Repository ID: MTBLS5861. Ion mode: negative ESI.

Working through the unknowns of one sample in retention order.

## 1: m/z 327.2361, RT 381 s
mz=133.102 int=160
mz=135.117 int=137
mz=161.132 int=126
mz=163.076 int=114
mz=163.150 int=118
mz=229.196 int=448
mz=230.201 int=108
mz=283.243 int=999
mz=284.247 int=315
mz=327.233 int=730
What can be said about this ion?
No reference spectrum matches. No confident formula. Precursor loses CO2 to 283.243. The spectrum may be mixed.

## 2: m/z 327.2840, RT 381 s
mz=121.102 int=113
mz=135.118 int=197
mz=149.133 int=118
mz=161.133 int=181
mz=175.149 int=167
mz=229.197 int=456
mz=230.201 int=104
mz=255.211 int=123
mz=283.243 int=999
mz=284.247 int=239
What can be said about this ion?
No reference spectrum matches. Formula candidates: C22H35N2-, score 0.13. The spectrum may be mixed.

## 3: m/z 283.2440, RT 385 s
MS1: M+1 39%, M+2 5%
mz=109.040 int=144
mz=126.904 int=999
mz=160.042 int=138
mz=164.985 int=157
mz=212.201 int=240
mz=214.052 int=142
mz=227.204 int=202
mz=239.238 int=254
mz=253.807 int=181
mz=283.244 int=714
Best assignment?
The ion is C21H31-. Possibly formed in the source.

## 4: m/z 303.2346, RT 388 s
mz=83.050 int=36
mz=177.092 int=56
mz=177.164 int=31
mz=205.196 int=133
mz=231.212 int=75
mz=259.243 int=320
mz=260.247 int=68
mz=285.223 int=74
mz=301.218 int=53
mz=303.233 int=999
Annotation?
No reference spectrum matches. No confident formula. Precursor loses CO2 to 259.243. The spectrum may be mixed.

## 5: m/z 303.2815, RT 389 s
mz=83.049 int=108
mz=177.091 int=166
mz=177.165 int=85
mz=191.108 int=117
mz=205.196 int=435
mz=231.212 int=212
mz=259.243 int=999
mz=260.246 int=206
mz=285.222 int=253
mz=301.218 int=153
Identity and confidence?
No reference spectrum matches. Formula candidates: C20H35N2-, score 0.13. The spectrum may be mixed.

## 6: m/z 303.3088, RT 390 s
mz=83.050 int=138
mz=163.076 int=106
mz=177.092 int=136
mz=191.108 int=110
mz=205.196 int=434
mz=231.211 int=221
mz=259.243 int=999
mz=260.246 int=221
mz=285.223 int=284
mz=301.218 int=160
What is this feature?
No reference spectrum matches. Formula candidates: C22H39-, score 0.13. The spectrum may be mixed.

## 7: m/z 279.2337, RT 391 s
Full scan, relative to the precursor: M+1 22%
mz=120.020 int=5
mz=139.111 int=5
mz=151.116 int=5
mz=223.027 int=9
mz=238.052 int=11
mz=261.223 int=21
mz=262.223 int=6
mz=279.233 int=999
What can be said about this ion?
Best ion formula, uncertain: C18H31O2-.

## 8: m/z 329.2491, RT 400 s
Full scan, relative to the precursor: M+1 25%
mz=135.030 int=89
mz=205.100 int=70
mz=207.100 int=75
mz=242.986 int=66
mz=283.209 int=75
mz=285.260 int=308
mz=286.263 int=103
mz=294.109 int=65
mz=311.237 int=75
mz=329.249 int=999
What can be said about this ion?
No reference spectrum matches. No confident formula. Precursor loses H2O to 311.237.
